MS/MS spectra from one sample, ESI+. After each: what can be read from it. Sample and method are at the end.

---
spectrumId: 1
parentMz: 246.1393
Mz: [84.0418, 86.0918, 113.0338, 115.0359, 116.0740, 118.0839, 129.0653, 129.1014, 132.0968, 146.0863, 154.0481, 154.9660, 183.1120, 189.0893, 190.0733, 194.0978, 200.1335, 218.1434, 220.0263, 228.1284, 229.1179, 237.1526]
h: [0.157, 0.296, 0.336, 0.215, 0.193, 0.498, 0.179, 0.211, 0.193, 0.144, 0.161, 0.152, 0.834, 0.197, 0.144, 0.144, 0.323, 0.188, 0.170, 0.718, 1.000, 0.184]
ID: Precursor loses H2O to 228.1284, CO to 218.1434, CH2O2 to 200.1335. Fragments with one fitting formula: 129.1014 C6H13N2O+. Elutes at 0.6 min.

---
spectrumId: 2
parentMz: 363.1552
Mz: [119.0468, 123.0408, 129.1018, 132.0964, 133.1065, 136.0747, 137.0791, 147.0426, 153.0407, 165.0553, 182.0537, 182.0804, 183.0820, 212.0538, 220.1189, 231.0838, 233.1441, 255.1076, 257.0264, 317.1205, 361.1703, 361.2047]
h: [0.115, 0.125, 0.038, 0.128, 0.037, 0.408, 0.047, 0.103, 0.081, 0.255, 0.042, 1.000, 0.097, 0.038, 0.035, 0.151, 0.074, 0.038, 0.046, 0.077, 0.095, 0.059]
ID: [2M+H]+ of C9H11NO3, probably Tyrosine, NC(Cc1ccc(O)cc1)C(=O)O. This ion alone may not settle the call. Elutes at 0.6 min.
Annotated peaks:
- m/z 182.0804 C9H12NO3+ (C9H11NO3 lost)
- m/z 147.0426 C9H7O2+
- m/z 136.0747 C8H10NO+ tyrosine immonium

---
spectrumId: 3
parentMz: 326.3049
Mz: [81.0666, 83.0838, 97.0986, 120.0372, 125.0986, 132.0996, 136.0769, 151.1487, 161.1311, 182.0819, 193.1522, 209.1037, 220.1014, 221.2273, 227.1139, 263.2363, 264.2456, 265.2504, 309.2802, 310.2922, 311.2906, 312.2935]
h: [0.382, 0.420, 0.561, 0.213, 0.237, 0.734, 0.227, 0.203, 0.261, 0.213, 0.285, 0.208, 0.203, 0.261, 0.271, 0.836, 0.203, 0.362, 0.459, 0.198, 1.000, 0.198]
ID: The ion is C20H40NO2+. Much of the strong signal is not assigned to this ion. Elutes at 0.6 min.

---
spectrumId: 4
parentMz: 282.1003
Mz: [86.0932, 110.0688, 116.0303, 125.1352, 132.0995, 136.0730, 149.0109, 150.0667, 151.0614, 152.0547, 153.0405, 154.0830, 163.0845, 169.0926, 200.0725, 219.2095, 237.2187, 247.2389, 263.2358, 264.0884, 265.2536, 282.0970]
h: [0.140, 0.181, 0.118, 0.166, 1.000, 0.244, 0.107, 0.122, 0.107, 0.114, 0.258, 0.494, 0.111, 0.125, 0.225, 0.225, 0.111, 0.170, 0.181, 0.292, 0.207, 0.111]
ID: Best ion formula, uncertain: C10H20NO6S+. This spectrum alone may not be enough to confirm it. Elutes at 0.6 min.

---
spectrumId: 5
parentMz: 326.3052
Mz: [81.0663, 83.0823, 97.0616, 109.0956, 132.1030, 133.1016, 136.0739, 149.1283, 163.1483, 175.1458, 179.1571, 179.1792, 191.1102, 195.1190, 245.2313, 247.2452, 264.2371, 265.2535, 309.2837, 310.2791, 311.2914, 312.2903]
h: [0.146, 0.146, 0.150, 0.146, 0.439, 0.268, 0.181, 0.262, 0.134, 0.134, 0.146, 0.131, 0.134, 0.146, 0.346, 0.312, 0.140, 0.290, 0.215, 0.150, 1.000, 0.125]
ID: The ion is C20H40NO2+. Much of the strong signal is not assigned to this ion. Elutes at 0.6 min.

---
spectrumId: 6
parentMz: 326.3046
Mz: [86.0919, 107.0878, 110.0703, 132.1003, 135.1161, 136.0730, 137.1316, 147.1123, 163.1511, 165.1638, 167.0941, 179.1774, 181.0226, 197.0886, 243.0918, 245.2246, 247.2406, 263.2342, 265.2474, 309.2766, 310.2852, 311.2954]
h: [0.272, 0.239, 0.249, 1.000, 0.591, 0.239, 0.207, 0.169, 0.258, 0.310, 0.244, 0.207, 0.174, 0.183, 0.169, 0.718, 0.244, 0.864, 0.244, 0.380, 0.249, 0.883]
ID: Best ion formula, uncertain: C20H40NO2+. Elutes at 0.6 min.

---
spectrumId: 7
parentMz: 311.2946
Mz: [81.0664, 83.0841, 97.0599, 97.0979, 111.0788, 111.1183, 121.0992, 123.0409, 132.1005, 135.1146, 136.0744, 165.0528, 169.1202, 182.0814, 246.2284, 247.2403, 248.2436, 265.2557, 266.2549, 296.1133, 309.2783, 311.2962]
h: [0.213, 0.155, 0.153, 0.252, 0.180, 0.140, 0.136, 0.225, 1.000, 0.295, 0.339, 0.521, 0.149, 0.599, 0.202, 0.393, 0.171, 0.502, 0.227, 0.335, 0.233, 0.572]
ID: No annotation. Elutes at 0.6 min.

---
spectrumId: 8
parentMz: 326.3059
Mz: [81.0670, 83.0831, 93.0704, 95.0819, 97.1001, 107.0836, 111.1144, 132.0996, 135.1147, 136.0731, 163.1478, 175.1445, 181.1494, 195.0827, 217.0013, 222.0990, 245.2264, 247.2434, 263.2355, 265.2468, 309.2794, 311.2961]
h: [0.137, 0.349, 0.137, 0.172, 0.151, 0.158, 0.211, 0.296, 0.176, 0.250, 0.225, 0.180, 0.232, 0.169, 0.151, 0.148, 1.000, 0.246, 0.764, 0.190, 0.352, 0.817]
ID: Best ion formula, uncertain: C20H40NO2+. Elutes at 0.6 min.

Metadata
Organism or sample type: Mus musculus
Instrument: maXis
Preparation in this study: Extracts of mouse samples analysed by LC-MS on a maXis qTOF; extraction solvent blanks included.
Sample metadata: model: MUP-uPA; genotype: Iga knockout
Study: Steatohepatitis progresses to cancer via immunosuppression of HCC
Tags: HCC, NAFLD, NASH
Accession: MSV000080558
